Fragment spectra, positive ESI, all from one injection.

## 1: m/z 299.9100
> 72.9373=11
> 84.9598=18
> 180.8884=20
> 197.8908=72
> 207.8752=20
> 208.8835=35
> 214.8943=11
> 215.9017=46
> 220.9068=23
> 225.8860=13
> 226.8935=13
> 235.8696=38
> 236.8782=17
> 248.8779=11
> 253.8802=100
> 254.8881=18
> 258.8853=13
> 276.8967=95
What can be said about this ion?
Reads as inorganic or metal-containing ion. Estimated probability 0.80. Retention time: 11.9 min.

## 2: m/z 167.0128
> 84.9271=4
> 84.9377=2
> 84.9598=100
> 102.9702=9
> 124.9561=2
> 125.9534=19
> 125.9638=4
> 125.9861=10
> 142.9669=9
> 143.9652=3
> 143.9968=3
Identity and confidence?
Reads as inorganic or metal-containing ion. Estimated probability 0.80. Retention time: 11.9 min.

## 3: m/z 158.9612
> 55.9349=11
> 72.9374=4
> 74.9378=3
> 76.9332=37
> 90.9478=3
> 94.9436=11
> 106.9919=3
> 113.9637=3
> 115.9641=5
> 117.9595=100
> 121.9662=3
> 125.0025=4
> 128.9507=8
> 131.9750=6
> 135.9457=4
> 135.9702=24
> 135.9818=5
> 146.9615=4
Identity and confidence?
Reads as inorganic or metal-containing ion. Estimated probability 0.80. Retention time: 11.9 min.

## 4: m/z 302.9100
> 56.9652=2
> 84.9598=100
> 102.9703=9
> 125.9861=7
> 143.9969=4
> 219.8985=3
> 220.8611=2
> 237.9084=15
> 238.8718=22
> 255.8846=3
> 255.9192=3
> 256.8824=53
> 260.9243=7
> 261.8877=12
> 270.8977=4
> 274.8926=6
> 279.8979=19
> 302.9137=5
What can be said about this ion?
Reads as inorganic or metal-containing ion. Estimated probability 0.80. Retention time: 11.9 min.

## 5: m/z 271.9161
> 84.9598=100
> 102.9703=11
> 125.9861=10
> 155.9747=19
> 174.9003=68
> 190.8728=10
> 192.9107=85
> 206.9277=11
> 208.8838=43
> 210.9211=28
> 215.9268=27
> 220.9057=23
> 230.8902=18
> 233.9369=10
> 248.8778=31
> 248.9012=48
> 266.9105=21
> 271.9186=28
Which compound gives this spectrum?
Reads as inorganic or metal-containing ion. Estimated probability 0.80. Retention time: 11.9 min.

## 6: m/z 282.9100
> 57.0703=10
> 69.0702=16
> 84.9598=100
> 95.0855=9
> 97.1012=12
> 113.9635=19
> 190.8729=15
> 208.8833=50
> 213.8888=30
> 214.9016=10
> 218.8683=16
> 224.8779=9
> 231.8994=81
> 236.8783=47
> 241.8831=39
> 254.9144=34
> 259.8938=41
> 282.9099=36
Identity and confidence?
Reads as inorganic or metal-containing ion. Estimated probability 0.80. Retention time: 11.9 min.

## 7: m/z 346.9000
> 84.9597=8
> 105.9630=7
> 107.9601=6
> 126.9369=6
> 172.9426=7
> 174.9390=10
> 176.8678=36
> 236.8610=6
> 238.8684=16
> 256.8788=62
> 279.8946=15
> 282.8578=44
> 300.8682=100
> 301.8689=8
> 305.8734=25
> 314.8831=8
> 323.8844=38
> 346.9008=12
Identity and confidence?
Reads as inorganic or metal-containing ion. Estimated probability 0.80. Retention time: 11.9 min.

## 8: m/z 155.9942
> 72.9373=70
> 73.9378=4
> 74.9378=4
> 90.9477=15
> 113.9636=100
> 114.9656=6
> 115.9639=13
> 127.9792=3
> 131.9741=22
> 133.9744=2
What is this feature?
Reads as inorganic or metal-containing ion. Estimated probability 0.80. Retention time: 11.9 min.

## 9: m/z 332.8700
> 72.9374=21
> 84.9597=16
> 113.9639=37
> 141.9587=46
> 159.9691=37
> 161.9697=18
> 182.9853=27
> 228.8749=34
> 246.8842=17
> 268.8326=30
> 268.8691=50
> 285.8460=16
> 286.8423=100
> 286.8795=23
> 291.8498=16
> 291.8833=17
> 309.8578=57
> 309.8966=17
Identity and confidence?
Reads as inorganic or metal-containing ion. Estimated probability 0.80. Retention time: 11.9 min.

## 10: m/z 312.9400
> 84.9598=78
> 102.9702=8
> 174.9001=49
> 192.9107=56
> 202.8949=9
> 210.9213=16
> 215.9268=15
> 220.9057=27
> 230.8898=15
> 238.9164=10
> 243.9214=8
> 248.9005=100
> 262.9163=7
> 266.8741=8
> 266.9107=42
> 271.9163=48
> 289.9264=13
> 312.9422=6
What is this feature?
Reads as inorganic or metal-containing ion. Estimated probability 0.80. Retention time: 11.9 min.

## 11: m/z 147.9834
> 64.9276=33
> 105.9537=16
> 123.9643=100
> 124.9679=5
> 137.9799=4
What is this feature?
Reads as inorganic or metal-containing ion. Estimated probability 0.80. Retention time: 11.9 min.

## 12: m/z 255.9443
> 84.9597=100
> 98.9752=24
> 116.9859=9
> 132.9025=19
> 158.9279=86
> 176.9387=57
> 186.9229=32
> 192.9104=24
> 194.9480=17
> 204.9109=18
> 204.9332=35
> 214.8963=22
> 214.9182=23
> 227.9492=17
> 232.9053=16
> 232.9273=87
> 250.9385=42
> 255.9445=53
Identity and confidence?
Reads as inorganic or metal-containing ion. Estimated probability 0.80. Retention time: 11.9 min.

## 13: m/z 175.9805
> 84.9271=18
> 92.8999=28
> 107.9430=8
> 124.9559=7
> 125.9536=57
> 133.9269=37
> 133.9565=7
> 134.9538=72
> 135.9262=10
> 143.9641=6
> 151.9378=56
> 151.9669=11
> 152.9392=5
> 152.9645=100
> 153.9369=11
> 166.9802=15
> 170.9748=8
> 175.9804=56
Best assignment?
Reads as inorganic or metal-containing ion. Estimated probability 0.80. Retention time: 11.9 min.

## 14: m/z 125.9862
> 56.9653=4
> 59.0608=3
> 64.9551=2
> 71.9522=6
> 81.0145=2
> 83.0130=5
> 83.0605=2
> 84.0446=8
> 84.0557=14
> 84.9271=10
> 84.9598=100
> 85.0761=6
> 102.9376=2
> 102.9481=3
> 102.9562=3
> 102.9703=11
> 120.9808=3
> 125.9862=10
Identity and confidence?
Reads as inorganic or metal-containing ion. Estimated probability 0.80. Retention time: 11.9 min.

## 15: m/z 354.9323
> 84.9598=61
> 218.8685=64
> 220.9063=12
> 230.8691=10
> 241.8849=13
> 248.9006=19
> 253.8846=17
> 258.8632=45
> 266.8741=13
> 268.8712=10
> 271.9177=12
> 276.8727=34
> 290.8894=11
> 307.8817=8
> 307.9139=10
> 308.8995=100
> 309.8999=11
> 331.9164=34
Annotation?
Reads as inorganic or metal-containing ion. Estimated probability 0.80. Retention time: 11.9 min.

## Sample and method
Organism or sample type: Mus musculus
Instrument: Q Exactive
Material: serum
Extract: methanol-water (4:1)
Strain: C57BL/6N
Method: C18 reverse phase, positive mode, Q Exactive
Treatment: sleep deprivation
Project: ONR Primary - plasma
